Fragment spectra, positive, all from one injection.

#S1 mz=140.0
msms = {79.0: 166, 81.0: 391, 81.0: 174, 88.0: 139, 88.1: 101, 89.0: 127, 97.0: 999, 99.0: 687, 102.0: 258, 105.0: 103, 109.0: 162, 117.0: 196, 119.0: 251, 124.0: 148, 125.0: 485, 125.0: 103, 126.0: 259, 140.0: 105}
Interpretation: Tentative composition C2H7NO4P+. This scan alone may not settle the call. Observed at 33 s.

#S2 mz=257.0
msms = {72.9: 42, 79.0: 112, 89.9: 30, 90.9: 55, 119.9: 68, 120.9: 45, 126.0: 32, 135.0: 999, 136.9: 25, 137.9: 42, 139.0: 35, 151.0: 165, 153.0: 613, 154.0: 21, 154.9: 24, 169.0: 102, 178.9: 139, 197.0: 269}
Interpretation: Reads as inorganic or metal-containing ion. Observed at 35 s.

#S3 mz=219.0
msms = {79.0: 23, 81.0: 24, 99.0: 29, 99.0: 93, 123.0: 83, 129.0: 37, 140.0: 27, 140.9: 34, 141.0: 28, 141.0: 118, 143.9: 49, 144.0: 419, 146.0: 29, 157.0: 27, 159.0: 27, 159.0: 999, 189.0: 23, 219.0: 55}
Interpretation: Reads as inorganic or metal-containing ion. This scan alone may not settle the call. Observed at 40 s.

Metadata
MS platform: Maxis II HD Bruker q-TOF
Run details: run type: standard
Project: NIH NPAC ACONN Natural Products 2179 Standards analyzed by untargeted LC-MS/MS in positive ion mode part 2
